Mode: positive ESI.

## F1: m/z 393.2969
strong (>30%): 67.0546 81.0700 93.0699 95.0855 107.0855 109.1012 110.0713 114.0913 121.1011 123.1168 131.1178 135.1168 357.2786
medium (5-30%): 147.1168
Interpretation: Candidate ion formulas, none certain: C20H37N6O2+ (score 0.70, explains 96%); C19H41N2O6+ (score 0.08, explains 86%). If right, neutral C20H36N6O2, [M+H]+. If C20H37N6O2+: fragment formulas: 147.1168 C11H15+, 131.1178 C6H15N2O+, 114.0913 C6H12NO+, 110.0713 C5H8N3+, 109.1012 C8H13+, 107.0855 C8H11+, 95.0855 C7H11+, 93.0699 C7H9+, 81.0700 C6H9+, 67.0546 C5H7+. Observed at 339 s.

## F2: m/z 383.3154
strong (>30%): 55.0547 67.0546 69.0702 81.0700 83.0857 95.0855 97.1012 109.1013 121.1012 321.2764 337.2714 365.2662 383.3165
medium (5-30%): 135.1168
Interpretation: Low-mass fragments fit 109.1013 C8H13+, 97.1012 C7H13+, 95.0855 C7H11+, 83.0857 C6H11+, 81.0700 C6H9+, 69.0702 C5H9+, 67.0546 C5H7+, 55.0547 C4H7+. Observed at 340 s.

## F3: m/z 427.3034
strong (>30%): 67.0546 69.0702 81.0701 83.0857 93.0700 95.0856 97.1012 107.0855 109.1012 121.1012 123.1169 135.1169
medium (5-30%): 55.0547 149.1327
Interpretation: Candidate ion formulas, none certain: C22H44NaO6+ (score 0.08, explains 96%). Low-mass fragments fit 149.1327 C11H17+, 109.1012 C8H13+, 107.0855 C8H11+, 97.1012 C7H13+, 95.0856 C7H11+, 93.0700 C7H9+, 83.0857 C6H11+, 81.0701 C6H9+, 69.0702 C5H9+, 67.0546 C5H7+, 55.0547 C4H7+. Observed at 343 s.

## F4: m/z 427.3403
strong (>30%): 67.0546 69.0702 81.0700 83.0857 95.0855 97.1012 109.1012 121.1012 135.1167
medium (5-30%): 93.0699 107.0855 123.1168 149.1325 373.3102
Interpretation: Best ion formula, uncertain: C25H47O5+. Observed at 343 s.
Fragment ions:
  m/z 373.3102 C25H41O2+ (loss of 3 H2O)
  m/z 149.1325 C11H17+
  m/z 109.1012 C8H13+
  m/z 107.0855 C8H11+
  m/z 97.1012 C7H13+
  m/z 95.0855 C7H11+
  m/z 93.0699 C7H9+
  m/z 83.0857 C6H11+
  m/z 81.0700 C6H9+
  m/z 69.0702 C5H9+
  m/z 67.0546 C5H7+

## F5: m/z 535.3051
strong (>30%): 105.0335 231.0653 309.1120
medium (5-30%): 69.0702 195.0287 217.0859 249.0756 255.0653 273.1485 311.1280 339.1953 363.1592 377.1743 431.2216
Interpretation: C33H43O6+; most likely C33H42O6 as [M+H]+. No structure assigned. Confidence 0.79. Observed at 344 s.
Fragment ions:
  m/z 431.2216 C28H31O4+
  m/z 377.1743 C24H25O4+
  m/z 363.1592 C23H23O4+
  m/z 339.1953 C22H27O3+
  m/z 311.1280 C19H19O4+
  m/z 309.1120 C19H17O4+
  m/z 273.1485 C17H21O3+
  m/z 255.0653 C15H11O4+
  m/z 249.0756 C13H13O5+
  m/z 231.0653 C13H11O4+
  m/z 217.0859 C13H13O3+
  m/z 195.0287 C9H7O5+
  m/z 105.0335 C7H5O+
  m/z 69.0702 C5H9+

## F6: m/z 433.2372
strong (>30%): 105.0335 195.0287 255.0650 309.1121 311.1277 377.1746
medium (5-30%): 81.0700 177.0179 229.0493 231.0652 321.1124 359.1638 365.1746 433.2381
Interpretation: Best ion formula, uncertain: C28H33O4+. Confidence 0.74. Observed at 344 s.
Fragment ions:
  m/z 433.2381 C28H33O4+ precursor
  m/z 377.1746 C24H25O4+ (loss of C4H8)
  m/z 365.1746 C23H25O4+ (loss of C5H8)
  m/z 359.1638 C24H23O3+ (loss of C4H10O)
  m/z 321.1124 C20H17O4+
  m/z 311.1277 C19H19O4+
  m/z 309.1121 C19H17O4+
  m/z 255.0650 C15H11O4+
  m/z 231.0652 C13H11O4+
  m/z 229.0493 C13H9O4+
  m/z 177.0179 C9H5O4+
  m/z 105.0335 C7H5O+
  m/z 81.0700 C6H9+

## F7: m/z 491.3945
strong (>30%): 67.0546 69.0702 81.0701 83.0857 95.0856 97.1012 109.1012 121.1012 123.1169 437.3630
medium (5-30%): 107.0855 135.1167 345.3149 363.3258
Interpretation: Precursor loses 3 H2O to 437.3630. Low-mass fragments fit 109.1012 C8H13+, 107.0855 C8H11+, 97.1012 C7H13+, 95.0856 C7H11+, 83.0857 C6H11+, 81.0701 C6H9+, 69.0702 C5H9+, 67.0546 C5H7+. Observed at 344 s.

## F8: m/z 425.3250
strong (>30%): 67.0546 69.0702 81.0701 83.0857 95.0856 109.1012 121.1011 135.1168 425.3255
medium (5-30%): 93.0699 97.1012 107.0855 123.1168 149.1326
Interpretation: Best ion formula, uncertain: C28H42NO2+. What was isolated is the M+1 isotope of that ion. Confidence 0.51. Observed at 345 s.

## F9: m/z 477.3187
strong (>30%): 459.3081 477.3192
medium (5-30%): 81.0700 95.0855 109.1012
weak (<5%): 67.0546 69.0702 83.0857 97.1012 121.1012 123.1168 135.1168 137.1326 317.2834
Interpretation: Best ion formula, uncertain: C26H46NaO6+. Confidence 0.61. Observed at 349 s.
Fragment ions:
  m/z 477.3192 C26H46NaO6+ precursor
  m/z 459.3081 C26H44NaO5+ (loss of H2O)
  m/z 317.2834 C22H37O+
  m/z 137.1326 C10H17+
  m/z 109.1012 C8H13+
  m/z 97.1012 C7H13+
  m/z 95.0855 C7H11+
  m/z 83.0857 C6H11+
  m/z 81.0700 C6H9+
  m/z 69.0702 C5H9+
  m/z 67.0546 C5H7+

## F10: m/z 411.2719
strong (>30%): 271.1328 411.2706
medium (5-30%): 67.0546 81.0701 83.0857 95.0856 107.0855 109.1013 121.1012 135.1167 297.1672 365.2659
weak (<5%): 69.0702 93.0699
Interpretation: Precursor loses CH2O2 to 365.2659. Low-mass fragments fit 109.1013 C8H13+, 107.0855 C8H11+, 95.0856 C7H11+, 93.0699 C7H9+, 83.0857 C6H11+, 81.0701 C6H9+, 69.0702 C5H9+, 67.0546 C5H7+. Observed at 350 s.

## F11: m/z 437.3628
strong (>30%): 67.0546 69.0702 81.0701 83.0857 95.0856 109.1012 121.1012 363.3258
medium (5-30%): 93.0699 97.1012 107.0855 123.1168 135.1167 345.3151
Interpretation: A weak lead: MG 24:3, C27H48O4, [M+H]+. Confidence 0.70. Observed at 351 s.
Fragment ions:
  m/z 363.3258 C24H43O2+ (loss of C3H6O2)
  m/z 345.3151 C24H41O+ (loss of C3H8O3)
  m/z 109.1012 C8H13+
  m/z 107.0855 C8H11+
  m/z 97.1012 C7H13+
  m/z 95.0856 C7H11+
  m/z 93.0699 C7H9+
  m/z 83.0857 C6H11+
  m/z 81.0701 C6H9+
  m/z 69.0702 C5H9+
  m/z 67.0546 C5H7+

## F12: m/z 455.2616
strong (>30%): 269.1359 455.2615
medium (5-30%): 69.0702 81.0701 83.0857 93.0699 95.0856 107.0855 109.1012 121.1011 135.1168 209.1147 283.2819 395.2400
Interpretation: Candidate ion formulas, none certain: C22H40NaO8+ (score 0.10, explains 92%). Precursor loses C2H4O2 to 395.2400. Low-mass fragments fit 109.1012 C8H13+, 107.0855 C8H11+, 95.0856 C7H11+, 93.0699 C7H9+, 83.0857 C6H11+, 81.0701 C6H9+, 69.0702 C5H9+. Observed at 354 s.

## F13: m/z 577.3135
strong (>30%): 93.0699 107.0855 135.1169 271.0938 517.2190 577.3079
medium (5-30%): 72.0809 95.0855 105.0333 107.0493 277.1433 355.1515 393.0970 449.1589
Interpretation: Low-mass fragments fit 107.0855 C8H11+, 107.0493 C7H7O+, 95.0855 C7H11+, 93.0699 C7H9+, 72.0809 C4H10N+. Observed at 356 s.

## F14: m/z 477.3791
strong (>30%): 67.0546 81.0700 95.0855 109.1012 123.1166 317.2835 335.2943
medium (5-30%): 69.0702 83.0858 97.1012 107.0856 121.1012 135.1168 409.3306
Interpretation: C26H53O7+; most likely C26H52O7 as [M+H]+. No structure assigned. Confidence 0.86. Observed at 357 s.
Fragment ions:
  m/z 409.3306 C25H45O4+ (loss of CH8O3)
  m/z 109.1012 C8H13+
  m/z 107.0856 C8H11+
  m/z 97.1012 C7H13+
  m/z 95.0855 C7H11+
  m/z 83.0858 C6H11+
  m/z 81.0700 C6H9+
  m/z 69.0702 C5H9+
  m/z 67.0546 C5H7+
Possible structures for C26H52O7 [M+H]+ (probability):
  cyclohexacosane-1,1,2,2,3,3,4-heptol, OC1CCCCCCCCCCCCCCCCCCCCCCC(O)(O)C(O)(O)C1(O)O 8%
  CCCCCCCCCC(O)C(O)CCC(O)C(O)CCCCCCCCCC(O)C(=O)O (in silico) 5%
  something else 87%

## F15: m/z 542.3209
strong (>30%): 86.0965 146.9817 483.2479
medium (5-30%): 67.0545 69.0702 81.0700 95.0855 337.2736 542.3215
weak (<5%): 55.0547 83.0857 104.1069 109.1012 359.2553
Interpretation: Likely the lipid LPC 18:2 (C26H50NO7P, [M+Na]+). Confidence 0.85. Observed at 357 s.
Fragment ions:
  m/z 542.3215 C26H50NNaO7P+ precursor
  m/z 483.2479 C23H41NaO7P+ (loss of C3H9N)
  m/z 359.2553 C21H36NaO3+
  m/z 337.2736 C21H37O3+
  m/z 146.9817 C2H5NaO4P+
  m/z 109.1012 C8H13+
  m/z 95.0855 C7H11+
  m/z 86.0965 C5H12N+
  m/z 83.0857 C6H11+
  m/z 81.0700 C6H9+
  m/z 69.0702 C5H9+
  m/z 67.0545 C5H7+

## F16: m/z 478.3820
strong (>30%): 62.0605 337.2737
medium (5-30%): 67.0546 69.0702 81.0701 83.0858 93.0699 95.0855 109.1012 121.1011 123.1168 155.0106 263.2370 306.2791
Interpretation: Best ion formula, uncertain: C26H53O7+. What was isolated is the M+1 isotope of that ion. Observed at 361 s.

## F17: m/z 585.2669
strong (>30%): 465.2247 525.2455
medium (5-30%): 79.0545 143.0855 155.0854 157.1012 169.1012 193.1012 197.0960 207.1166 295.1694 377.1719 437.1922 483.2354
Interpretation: [M+Na]+ of C30H42O10; a weak lead is C=CC(C)=CCC1(C)C(C)C(OC(=O)CCC)C(O)C23C(=CC(OC(C)=O)CC12)C(OC(C)=O)OC3OC(C)=O or something close to it. Confidence 0.51. Observed at 362 s.
Fragment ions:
  m/z 525.2455 C28H38NaO8+ (loss of C2H4O2)
  m/z 483.2354 C26H36NaO7+
  m/z 465.2247 C26H34NaO6+
  m/z 437.1922 C24H30NaO6+
  m/z 377.1719 C22H26NaO4+
  m/z 295.1694 C20H23O2+
  m/z 207.1166 C16H15+
  m/z 197.0960 C14H13O+
  m/z 193.1012 C15H13+
  m/z 169.1012 C13H13+
  m/z 157.1012 C12H13+
  m/z 155.0854 C12H11+
  m/z 143.0855 C11H11+
  m/z 79.0545 C6H7+

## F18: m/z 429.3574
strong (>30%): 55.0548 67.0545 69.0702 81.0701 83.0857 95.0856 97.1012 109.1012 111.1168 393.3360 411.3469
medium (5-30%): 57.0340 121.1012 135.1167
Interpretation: A weak lead: MG 22:1;O, C25H48O5, [M+H]+. Confidence 0.60. Observed at 367 s.
Fragment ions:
  m/z 411.3469 C25H47O4+ (loss of H2O)
  m/z 393.3360 C25H45O3+ (loss of 2 H2O)
  m/z 111.1168 C8H15+
  m/z 109.1012 C8H13+
  m/z 97.1012 C7H13+
  m/z 95.0856 C7H11+
  m/z 83.0857 C6H11+
  m/z 81.0701 C6H9+
  m/z 69.0702 C5H9+
  m/z 67.0545 C5H7+
  m/z 57.0340 C3H5O+
  m/z 55.0548 C4H7+

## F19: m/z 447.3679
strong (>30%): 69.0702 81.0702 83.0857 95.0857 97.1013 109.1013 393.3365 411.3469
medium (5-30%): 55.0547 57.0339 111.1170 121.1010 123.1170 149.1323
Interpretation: A weak lead: MG 22:0;O2, C25H50O6, [M+H]+. Confidence 0.60. Observed at 367 s.
Fragment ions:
  m/z 411.3469 C25H47O4+ (loss of 2 H2O)
  m/z 393.3365 C25H45O3+ (loss of 3 H2O)
  m/z 149.1323 C11H17+
  m/z 111.1170 C8H15+
  m/z 109.1013 C8H13+
  m/z 97.1013 C7H13+
  m/z 95.0857 C7H11+
  m/z 83.0857 C6H11+
  m/z 81.0702 C6H9+
  m/z 69.0702 C5H9+
  m/z 57.0339 C3H5O+
  m/z 55.0547 C4H7+

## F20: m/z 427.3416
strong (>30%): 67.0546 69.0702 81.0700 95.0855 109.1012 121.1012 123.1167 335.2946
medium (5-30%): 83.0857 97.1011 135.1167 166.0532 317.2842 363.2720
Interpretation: Best ion formula, uncertain: C25H47O5+. Confidence 0.69. Observed at 368 s.
Fragment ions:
  m/z 335.2946 C22H39O2+ (loss of C3H8O3)
  m/z 317.2842 C22H37O+
  m/z 109.1012 C8H13+
  m/z 97.1011 C7H13+
  m/z 95.0855 C7H11+
  m/z 83.0857 C6H11+
  m/z 81.0700 C6H9+
  m/z 69.0702 C5H9+
  m/z 67.0546 C5H7+

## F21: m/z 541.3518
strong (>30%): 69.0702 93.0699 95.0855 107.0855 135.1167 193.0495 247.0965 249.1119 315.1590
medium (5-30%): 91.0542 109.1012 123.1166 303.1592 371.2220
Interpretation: Best ion formula, uncertain: C33H49O6+. Confidence 0.70. Observed at 368 s.
Fragment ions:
  m/z 371.2220 C23H31O4+
  m/z 315.1590 C19H23O4+
  m/z 303.1592 C18H23O4+
  m/z 249.1119 C14H17O4+
  m/z 247.0965 C14H15O4+
  m/z 193.0495 C10H9O4+
  m/z 109.1012 C8H13+
  m/z 107.0855 C8H11+
  m/z 95.0855 C7H11+
  m/z 93.0699 C7H9+
  m/z 91.0542 C7H7+
  m/z 69.0702 C5H9+

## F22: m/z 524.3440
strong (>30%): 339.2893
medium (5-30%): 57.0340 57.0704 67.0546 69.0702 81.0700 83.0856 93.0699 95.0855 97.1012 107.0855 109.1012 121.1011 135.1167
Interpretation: Candidate ion formulas, none certain: C25H50NO10+ (score 0.38, explains 96%). Low-mass fragments fit 109.1012 C8H13+, 107.0855 C8H11+, 97.1012 C7H13+, 95.0855 C7H11+, 93.0699 C7H9+, 83.0856 C6H11+, 81.0700 C6H9+, 69.0702 C5H9+, 67.0546 C5H7+, 57.0704 C4H9+, 57.0340 C3H5O+. Observed at 368 s.

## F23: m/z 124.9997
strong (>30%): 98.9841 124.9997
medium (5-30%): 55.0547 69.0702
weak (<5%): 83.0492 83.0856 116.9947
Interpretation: Reads as inorganic or metal-containing ion. Confidence 0.80. Observed at 370 s.

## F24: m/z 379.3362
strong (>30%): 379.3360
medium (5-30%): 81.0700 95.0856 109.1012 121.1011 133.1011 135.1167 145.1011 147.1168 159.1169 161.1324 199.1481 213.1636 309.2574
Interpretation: Best ion formula, uncertain: C28H43+. Confidence 0.74. Observed at 373 s.
Fragment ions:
  m/z 379.3360 C28H43+ precursor
  m/z 309.2574 C23H33+ (loss of C5H10)
  m/z 213.1636 C16H21+
  m/z 199.1481 C15H19+
  m/z 161.1324 C12H17+
  m/z 159.1169 C12H15+
  m/z 147.1168 C11H15+
  m/z 145.1011 C11H13+
  m/z 109.1012 C8H13+
  m/z 95.0856 C7H11+
  m/z 81.0700 C6H9+

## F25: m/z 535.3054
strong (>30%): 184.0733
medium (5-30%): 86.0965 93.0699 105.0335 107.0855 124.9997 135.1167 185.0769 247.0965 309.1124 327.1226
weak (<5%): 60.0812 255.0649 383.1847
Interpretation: Low-mass fragments fit 107.0855 C8H11+, 93.0699 C7H9+, 86.0965 C5H12N+. Observed at 374 s.

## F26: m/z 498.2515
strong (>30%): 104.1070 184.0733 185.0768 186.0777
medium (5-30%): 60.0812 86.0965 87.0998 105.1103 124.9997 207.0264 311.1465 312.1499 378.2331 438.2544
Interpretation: Low-mass fragments fit 104.1070 C5H14NO+, 86.0965 C5H12N+, 60.0812 C3H10N+. Commonly read as 104.1070 (choline), though other structures fit. Observed at 375 s.

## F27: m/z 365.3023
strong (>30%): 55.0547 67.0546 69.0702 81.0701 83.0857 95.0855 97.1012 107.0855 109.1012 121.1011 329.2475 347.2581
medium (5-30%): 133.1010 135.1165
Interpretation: Low-mass fragments fit 109.1012 C8H13+, 107.0855 C8H11+, 97.1012 C7H13+, 95.0855 C7H11+, 83.0857 C6H11+, 81.0701 C6H9+, 69.0702 C5H9+, 67.0546 C5H7+, 55.0547 C4H7+. Observed at 379 s.

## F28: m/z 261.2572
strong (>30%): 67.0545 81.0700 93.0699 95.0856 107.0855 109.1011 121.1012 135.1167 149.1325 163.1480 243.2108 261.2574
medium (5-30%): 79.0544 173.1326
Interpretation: The ion is C19H33+. Confidence 1.00. Observed at 380 s.
Fragment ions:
  m/z 261.2574 C19H33+ precursor
  m/z 163.1480 C12H19+ (loss of C7H14)
  m/z 149.1325 C11H17+
  m/z 109.1011 C8H13+
  m/z 107.0855 C8H11+
  m/z 95.0856 C7H11+
  m/z 93.0699 C7H9+
  m/z 81.0700 C6H9+
  m/z 79.0544 C6H7+
  m/z 67.0545 C5H7+

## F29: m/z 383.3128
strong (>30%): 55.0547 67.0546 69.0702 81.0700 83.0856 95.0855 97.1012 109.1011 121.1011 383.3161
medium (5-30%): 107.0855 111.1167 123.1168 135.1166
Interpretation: Low-mass fragments fit 111.1167 C8H15+, 109.1011 C8H13+, 107.0855 C8H11+, 97.1012 C7H13+, 95.0855 C7H11+, 83.0856 C6H11+, 81.0700 C6H9+, 69.0702 C5H9+, 67.0546 C5H7+, 55.0547 C4H7+. Observed at 381 s.

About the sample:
Source given for the study: environmental samples
Instrument: Q Exactive
Study design: Environmental samples from many habitats (soil, sediment, water, plants, animals) contributed to the Earth Microbiome Project were profiled by untargeted LC-MS/MS. The design is a cross-habitat survey without a single intervention; blanks and QC mixes are included.
Run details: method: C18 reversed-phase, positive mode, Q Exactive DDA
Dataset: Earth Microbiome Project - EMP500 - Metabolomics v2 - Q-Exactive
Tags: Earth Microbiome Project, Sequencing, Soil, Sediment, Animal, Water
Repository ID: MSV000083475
